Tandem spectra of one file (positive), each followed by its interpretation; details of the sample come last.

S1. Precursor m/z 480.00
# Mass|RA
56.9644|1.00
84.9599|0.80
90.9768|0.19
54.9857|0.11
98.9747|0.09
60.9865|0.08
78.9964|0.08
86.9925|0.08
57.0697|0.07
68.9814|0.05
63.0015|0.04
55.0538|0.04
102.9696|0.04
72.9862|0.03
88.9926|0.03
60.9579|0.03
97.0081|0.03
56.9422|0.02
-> Reads as inorganic or metal-containing ion. (p = 0.80). RT 0.7 min.

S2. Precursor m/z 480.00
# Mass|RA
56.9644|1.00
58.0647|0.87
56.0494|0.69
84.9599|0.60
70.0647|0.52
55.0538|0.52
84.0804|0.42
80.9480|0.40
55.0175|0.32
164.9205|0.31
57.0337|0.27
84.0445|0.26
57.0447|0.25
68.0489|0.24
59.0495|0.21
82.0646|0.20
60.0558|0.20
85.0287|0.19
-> Reads as inorganic or metal-containing ion. This scan alone may not settle the call. (p = 0.78). RT 1.3 min.

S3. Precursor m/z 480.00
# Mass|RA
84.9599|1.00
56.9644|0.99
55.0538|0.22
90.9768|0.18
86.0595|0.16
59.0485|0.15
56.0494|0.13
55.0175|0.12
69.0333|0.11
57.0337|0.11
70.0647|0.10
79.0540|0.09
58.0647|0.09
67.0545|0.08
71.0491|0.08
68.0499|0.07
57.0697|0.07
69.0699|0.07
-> Reads as inorganic or metal-containing ion. This scan alone may not settle the call. (p = 0.78). RT 4.0 min.

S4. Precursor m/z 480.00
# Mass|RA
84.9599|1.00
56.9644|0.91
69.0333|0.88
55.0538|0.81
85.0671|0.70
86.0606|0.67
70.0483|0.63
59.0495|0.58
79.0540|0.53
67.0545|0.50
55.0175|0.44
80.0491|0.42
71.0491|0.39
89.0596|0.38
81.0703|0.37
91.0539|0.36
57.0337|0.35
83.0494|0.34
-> Small ions: 91.0539 C7H7+, 89.0596 C4H9O2+, 83.0494 C5H7O+, 81.0703 C6H9+, 80.0491 C5H6N+, 79.0540 C6H7+, 71.0491 C4H7O+, 69.0333 C4H5O+, 67.0545 C5H7+, 59.0495 C3H7O+, 57.0337 C3H5O+, 55.0175 C3H3O+. Commonly read as 91.0539 (benzyl or tropylium), 89.0596 (polyethylene glycol unit), though other structures fit. No formula scored well. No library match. RT 5.2 min.

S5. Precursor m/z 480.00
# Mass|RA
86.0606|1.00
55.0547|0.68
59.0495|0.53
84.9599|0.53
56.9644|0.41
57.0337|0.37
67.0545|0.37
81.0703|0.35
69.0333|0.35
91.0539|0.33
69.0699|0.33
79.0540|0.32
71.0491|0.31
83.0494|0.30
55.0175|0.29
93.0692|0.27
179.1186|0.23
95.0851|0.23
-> Small ions: 91.0539 C7H7+, 83.0494 C5H7O+, 81.0703 C6H9+, 79.0540 C6H7+, 71.0491 C4H7O+, 69.0699 C5H9+, 69.0333 C4H5O+, 67.0545 C5H7+, 59.0495 C3H7O+, 57.0337 C3H5O+, 55.0547 C4H7+, 55.0175 C3H3O+. Commonly read as 91.0539 (benzyl or tropylium), though other structures fit. No formula scored well. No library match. RT 6.4 min.

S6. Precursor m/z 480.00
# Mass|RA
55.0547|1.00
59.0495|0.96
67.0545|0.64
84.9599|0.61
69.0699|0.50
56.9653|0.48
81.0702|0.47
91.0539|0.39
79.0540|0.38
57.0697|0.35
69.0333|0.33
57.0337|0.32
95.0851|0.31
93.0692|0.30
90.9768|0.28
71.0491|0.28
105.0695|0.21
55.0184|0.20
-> Small ions: 91.0539 C7H7+, 81.0702 C6H9+, 79.0540 C6H7+, 71.0491 C4H7O+, 69.0699 C5H9+, 69.0333 C4H5O+, 67.0545 C5H7+, 59.0495 C3H7O+, 57.0697 C4H9+, 57.0337 C3H5O+, 55.0547 C4H7+. Commonly read as 91.0539 (benzyl or tropylium), though other structures fit. No formula scored well. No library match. RT 8.8 min.

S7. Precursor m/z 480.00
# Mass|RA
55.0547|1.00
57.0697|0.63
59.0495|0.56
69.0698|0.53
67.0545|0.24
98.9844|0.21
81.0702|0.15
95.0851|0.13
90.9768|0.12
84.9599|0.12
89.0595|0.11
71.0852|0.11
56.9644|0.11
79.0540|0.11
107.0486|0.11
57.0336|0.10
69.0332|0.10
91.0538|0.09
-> Small ions: 89.0595 C4H9O2+, 81.0702 C6H9+, 79.0540 C6H7+, 71.0852 C5H11+, 69.0698 C5H9+, 69.0332 C4H5O+, 67.0545 C5H7+, 59.0495 C3H7O+, 57.0697 C4H9+, 57.0336 C3H5O+, 55.0547 C4H7+. No formula scored well. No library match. RT 11.3 min.

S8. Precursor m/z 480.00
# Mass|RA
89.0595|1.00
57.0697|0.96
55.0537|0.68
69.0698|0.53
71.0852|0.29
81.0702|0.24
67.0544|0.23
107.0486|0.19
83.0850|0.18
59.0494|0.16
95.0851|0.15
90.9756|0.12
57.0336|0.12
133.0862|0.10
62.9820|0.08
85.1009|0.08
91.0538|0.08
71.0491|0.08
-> Small ions: 133.0862 C6H13O3+, 89.0595 C4H9O2+, 85.1009 C6H13+, 81.0702 C6H9+, 71.0852 C5H11+, 71.0491 C4H7O+, 69.0698 C5H9+, 67.0544 C5H7+, 59.0494 C3H7O+, 57.0697 C4H9+, 57.0336 C3H5O+. Commonly read as 89.0595 (polyethylene glycol unit), though other structures fit. No formula scored well. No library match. RT 13.7 min.

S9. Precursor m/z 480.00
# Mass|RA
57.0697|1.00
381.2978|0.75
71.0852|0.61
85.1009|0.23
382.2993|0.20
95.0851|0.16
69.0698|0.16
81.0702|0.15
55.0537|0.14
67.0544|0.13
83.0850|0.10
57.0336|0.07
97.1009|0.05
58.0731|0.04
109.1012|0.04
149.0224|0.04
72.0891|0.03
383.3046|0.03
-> Small ions: 97.1009 C7H13+, 85.1009 C6H13+, 81.0702 C6H9+, 71.0852 C5H11+, 69.0698 C5H9+, 67.0544 C5H7+, 57.0697 C4H9+, 57.0336 C3H5O+. No formula scored well. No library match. RT 15.2 min.

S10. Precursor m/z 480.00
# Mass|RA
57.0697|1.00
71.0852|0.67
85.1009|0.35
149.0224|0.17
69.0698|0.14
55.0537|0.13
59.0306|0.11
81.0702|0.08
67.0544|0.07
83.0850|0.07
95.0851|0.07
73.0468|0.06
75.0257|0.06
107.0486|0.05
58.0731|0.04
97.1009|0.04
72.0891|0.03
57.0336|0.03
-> Small ions: 85.1009 C6H13+, 81.0702 C6H9+, 71.0852 C5H11+, 69.0698 C5H9+, 67.0544 C5H7+, 57.0697 C4H9+. No formula scored well. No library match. RT 16.1 min.

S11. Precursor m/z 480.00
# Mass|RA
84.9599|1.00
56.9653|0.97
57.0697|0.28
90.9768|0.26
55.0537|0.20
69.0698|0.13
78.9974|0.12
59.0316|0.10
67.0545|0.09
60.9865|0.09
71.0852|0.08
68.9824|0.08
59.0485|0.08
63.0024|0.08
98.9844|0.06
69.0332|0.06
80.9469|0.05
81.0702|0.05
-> Reads as inorganic or metal-containing ion. This scan alone may not settle the call. (p = 0.78). RT 18.5 min.

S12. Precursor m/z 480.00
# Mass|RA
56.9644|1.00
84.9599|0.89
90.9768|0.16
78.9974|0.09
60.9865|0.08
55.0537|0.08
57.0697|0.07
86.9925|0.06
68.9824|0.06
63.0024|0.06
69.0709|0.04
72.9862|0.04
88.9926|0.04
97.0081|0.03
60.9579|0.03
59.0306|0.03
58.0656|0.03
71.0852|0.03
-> Reads as inorganic or metal-containing ion. (p = 0.80). RT 19.6 min.

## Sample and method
Species named by the depositors: Water
Preparation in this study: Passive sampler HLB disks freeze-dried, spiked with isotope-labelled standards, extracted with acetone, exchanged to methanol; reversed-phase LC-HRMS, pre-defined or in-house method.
Sample metadata: material: drinking water passive sampler extract; method: in-house method, reversed-phase LC-HRMS
Accession: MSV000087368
